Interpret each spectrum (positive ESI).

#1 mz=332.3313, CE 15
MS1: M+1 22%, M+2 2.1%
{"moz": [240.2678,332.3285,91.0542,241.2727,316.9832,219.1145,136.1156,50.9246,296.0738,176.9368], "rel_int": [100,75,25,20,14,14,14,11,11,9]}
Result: [M]+ of C23H42N; a weak lead is Benzyl-dimethyl-tetradecylammonium, CCCCCCCCCCCCCC[N+](C)(C)Cc1ccccc1 or something close to it. Likely class: Benzene and substituted derivatives. tR 1380 s.
Peaks: 91.0542 C7H7+; 240.2678 C16H34N+ loss of C7H8; 332.3285 C23H42N+ (precursor)
Possible structures (probability): Benzyl-dimethyl-tetradecylammonium, CCCCCCCCCCCCCC[N+](C)(C)Cc1ccccc1 as [M]+, p=0.62; N-benzylhexadecan-1-amine, CCCCCCCCCCCCCCCCNCc1ccccc1 as [M+H]+, p=0.06; Piptamine(antibiotic), CCCCCCCCCCCCCCCN(C)Cc1ccccc1 as [M+H]+, p=0.04; something else, p=0.28

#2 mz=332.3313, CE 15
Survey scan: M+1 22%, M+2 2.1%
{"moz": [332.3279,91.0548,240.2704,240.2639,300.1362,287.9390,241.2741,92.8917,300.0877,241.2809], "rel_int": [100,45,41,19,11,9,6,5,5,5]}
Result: [M]+ of C23H42N; a weak lead is Benzyl-dimethyl-tetradecylammonium, CCCCCCCCCCCCCC[N+](C)(C)Cc1ccccc1 or something close to it. tR 1381 s.
Peaks: 91.0548 C7H7+; 240.2704 C16H34N+ loss of C7H8; 332.3279 C23H42N+ (precursor)
Possible structures (probability): Benzyl-dimethyl-tetradecylammonium, CCCCCCCCCCCCCC[N+](C)(C)Cc1ccccc1 as [M]+, p=0.44; Piptamine(antibiotic), CCCCCCCCCCCCCCCN(C)Cc1ccccc1 as [M+H]+, p=0.07; N-benzylhexadecan-1-amine, CCCCCCCCCCCCCCCCNCc1ccccc1 as [M+H]+, p=0.05; something else, p=0.44

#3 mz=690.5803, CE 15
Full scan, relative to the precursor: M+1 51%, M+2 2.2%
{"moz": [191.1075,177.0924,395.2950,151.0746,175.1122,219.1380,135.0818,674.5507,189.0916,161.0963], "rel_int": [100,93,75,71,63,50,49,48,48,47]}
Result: Not annotated. tR 1381 s.

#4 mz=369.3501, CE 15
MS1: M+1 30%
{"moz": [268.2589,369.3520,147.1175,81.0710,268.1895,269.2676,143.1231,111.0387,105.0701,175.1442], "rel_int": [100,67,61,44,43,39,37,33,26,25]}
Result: Tentative composition C27H45+. The call may need more than this one scan. Much of the strong signal is not assigned to this ion. tR 1382 s.

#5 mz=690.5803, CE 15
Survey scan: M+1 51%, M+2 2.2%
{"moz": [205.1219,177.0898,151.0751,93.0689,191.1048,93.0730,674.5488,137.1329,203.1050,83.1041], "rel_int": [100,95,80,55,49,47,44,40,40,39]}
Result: Small ions: 137.1329 C10H17+. tR 1382 s.

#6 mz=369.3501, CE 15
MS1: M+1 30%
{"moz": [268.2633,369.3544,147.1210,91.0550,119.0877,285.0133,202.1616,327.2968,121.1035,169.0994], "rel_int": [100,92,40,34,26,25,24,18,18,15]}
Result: Tentative composition C27H45+. The call may need more than this one scan. Much of the strong signal is not assigned to this ion. tR 1382 s.

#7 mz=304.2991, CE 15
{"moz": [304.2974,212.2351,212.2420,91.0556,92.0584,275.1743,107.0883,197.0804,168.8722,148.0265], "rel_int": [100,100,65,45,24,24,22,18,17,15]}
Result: [M]+ of C21H38N; a weak lead is Benzododecinium, CCCCCCCCCCCC[N+](C)(C)Cc1ccccc1 or something close to it. tR 1383 s.

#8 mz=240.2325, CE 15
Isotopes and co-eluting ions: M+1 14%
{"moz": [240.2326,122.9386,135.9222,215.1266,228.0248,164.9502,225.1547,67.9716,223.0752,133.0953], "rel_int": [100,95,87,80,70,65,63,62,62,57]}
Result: Unknown. tR 1386 s.

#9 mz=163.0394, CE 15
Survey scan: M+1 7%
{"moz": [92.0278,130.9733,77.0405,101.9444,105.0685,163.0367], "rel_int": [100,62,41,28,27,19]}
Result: Tentative composition C9H7O3+. A better scan would help confirm this. Much of the strong signal is not assigned to this ion. tR 1386 s.

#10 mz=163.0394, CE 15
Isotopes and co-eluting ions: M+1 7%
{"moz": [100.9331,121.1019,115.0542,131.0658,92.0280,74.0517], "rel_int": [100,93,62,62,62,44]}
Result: Tentative composition C9H7O3+. A better scan would help confirm this. Much of the strong signal is not assigned to this ion. tR 1387 s.

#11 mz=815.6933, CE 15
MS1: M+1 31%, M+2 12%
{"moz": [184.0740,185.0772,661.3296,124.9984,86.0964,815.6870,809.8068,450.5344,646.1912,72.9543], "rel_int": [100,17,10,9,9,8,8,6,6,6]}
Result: Likely the lipid SM 42:1;O2 (C47H95N2O6P, [M+H]+). tR 1389 s.
Peaks: 86.0964 C5H12N+; 815.6870 C47H96N2O6P+ (precursor)

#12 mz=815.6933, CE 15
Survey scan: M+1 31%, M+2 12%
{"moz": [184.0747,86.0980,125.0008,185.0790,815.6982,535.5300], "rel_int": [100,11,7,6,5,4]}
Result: Likely the lipid SM 42:1;O2 (C47H95N2O6P, [M+H]+). tR 1389 s.
Peaks: 86.0980 C5H12N+; 125.0008 C2H6O4P+; 815.6982 C47H96N2O6P+ (precursor)

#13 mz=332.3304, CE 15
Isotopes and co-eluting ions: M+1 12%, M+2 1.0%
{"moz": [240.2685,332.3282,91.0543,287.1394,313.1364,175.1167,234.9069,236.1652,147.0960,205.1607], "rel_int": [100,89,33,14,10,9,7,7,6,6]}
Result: [M]+ of C23H42N; a weak lead is Benzyl-dimethyl-tetradecylammonium, CCCCCCCCCCCCCC[N+](C)(C)Cc1ccccc1 or something close to it. A better scan would help confirm this. tR 1391 s.
Peaks: 91.0543 C7H7+; 240.2685 C16H34N+ loss of C7H8; 332.3282 C23H42N+ (precursor)
Possible structures (probability): Benzyl-dimethyl-tetradecylammonium, CCCCCCCCCCCCCC[N+](C)(C)Cc1ccccc1 as [M]+, p=0.57; N-benzylhexadecan-1-amine, CCCCCCCCCCCCCCCCNCc1ccccc1 as [M+H]+, p=0.08; Piptamine(antibiotic), CCCCCCCCCCCCCCCN(C)Cc1ccccc1 as [M+H]+, p=0.06; something else, p=0.29

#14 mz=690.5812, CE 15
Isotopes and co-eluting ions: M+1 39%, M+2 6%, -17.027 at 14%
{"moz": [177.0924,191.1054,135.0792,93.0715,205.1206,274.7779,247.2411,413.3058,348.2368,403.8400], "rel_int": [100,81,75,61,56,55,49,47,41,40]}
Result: No confident match or formula. tR 1393 s.

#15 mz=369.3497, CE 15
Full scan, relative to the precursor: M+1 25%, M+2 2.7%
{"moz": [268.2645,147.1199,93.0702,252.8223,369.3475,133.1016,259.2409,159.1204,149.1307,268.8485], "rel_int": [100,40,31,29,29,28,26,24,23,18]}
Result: Small ions: 93.0702 C7H9+. tR 1393 s.

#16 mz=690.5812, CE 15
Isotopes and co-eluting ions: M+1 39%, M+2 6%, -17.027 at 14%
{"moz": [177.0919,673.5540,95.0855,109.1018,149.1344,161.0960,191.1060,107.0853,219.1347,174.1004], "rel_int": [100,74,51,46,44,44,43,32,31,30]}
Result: Losses from the precursor: NH3 to 673.5540. Small ions: 109.1018 C8H13+. tR 1393 s.

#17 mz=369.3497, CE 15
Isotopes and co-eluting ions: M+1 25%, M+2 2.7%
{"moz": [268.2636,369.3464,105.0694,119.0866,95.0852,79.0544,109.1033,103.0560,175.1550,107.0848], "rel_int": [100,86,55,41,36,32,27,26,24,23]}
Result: Tentative composition C27H45+. The call may need more than this one scan. tR 1393 s.

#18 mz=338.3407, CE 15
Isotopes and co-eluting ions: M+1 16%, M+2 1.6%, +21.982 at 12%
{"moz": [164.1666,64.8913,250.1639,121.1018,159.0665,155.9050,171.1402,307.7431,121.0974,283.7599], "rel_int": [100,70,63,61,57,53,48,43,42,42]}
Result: Tentative composition C22H44NO+. A better scan would help confirm this. Much of the strong signal is not assigned to this ion. tR 1395 s.

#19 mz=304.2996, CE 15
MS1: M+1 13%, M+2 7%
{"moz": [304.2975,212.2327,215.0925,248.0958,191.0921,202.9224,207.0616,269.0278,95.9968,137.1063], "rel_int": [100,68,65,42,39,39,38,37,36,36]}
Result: Tentative composition C21H38N+. Much of the strong signal is not assigned to this ion. tR 1395 s.

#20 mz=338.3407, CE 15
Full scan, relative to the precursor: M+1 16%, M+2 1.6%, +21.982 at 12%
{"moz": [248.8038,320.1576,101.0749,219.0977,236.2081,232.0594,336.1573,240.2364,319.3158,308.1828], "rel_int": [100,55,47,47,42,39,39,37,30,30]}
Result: Tentative composition C22H44NO+. A better scan would help confirm this. Much of the strong signal is not assigned to this ion. tR 1395 s.

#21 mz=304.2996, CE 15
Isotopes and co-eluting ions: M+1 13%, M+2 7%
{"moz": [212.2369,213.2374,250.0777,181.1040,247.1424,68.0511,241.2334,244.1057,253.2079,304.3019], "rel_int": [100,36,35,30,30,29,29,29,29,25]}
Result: [M]+ of C21H38N; a weak lead is Benzododecinium, CCCCCCCCCCCC[N+](C)(C)Cc1ccccc1 or something close to it. Much of the strong signal is not assigned to this ion. tR 1396 s.

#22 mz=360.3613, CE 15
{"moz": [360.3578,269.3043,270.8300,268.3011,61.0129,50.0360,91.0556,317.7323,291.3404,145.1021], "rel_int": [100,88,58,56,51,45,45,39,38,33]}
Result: [M]+ of C25H46N; a weak lead is Cetalkonium, CCCCCCCCCCCCCCCC[N+](C)(C)Cc1ccccc1 or something close to it. Much of the strong signal is not assigned to this ion. The spectrum may be mixed. tR 1399 s.

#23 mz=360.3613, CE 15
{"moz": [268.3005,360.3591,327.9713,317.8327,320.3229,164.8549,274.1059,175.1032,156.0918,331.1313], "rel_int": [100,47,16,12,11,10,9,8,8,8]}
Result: [M]+ of C25H46N; a weak lead is Cetalkonium, CCCCCCCCCCCCCCCC[N+](C)(C)Cc1ccccc1 or something close to it. The spectrum may be mixed. tR 1400 s.
Peaks: 268.3005 C18H38N+ loss of C7H8; 360.3591 C25H46N+ (precursor)
Possible structures for C25H46N [M]+ (probability): Cetalkonium, CCCCCCCCCCCCCCCC[N+](C)(C)Cc1ccccc1, p=0.54; benzyl-diethyl-tetradecylazanium, CCCCCCCCCCCCCC[N+](CC)(CC)Cc1ccccc1, p=0.04; something else, p=0.42

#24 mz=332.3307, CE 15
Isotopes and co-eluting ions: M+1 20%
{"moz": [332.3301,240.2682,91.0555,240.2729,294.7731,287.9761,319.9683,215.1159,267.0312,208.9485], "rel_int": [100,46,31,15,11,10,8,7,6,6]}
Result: [M]+ of C23H42N; a weak lead is Benzyl-dimethyl-tetradecylammonium, CCCCCCCCCCCCCC[N+](C)(C)Cc1ccccc1 or something close to it. tR 1401 s.
Peaks: 91.0555 C7H7+; 240.2682 C16H34N+ loss of C7H8; 332.3301 C23H42N+ (precursor)
Possible structures (probability): Benzyl-dimethyl-tetradecylammonium, CCCCCCCCCCCCCC[N+](C)(C)Cc1ccccc1 as [M]+, p=0.56; Piptamine(antibiotic), CCCCCCCCCCCCCCCN(C)Cc1ccccc1 as [M+H]+, p=0.11; N-benzylhexadecan-1-amine, CCCCCCCCCCCCCCCCNCc1ccccc1 as [M+H]+, p=0.09; something else, p=0.24

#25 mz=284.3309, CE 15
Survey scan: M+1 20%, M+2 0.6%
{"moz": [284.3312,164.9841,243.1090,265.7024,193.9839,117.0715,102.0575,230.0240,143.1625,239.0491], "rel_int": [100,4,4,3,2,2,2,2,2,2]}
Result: Tentative composition C19H42N+. A better scan would help confirm this. tR 1401 s.

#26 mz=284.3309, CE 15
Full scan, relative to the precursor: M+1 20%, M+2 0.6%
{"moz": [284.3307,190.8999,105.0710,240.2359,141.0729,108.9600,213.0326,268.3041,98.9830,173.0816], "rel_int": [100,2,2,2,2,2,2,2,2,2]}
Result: Tentative composition C19H42N+. A better scan would help confirm this. tR 1401 s.

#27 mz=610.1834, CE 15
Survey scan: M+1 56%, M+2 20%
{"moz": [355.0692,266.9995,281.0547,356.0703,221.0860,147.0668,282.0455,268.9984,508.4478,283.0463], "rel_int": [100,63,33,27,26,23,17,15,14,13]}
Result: Unknown. tR 1401 s.

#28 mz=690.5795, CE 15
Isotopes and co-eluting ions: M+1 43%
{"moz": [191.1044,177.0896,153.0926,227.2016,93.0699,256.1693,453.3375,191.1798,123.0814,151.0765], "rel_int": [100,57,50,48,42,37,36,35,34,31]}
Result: No confident match or formula. tR 1403 s.

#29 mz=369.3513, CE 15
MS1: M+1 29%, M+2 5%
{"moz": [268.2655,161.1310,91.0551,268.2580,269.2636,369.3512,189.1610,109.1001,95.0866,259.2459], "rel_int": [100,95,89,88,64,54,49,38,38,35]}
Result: Tentative composition C27H45+. The call may need more than this one scan. Much of the strong signal is not assigned to this ion. tR 1404 s.

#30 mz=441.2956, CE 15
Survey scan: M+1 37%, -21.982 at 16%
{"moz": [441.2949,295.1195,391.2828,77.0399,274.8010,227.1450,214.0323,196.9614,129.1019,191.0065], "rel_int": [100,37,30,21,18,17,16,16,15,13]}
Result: No annotation. tR 1405 s.

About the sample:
Mass spectrometer: Waters SYNAPT G2-S
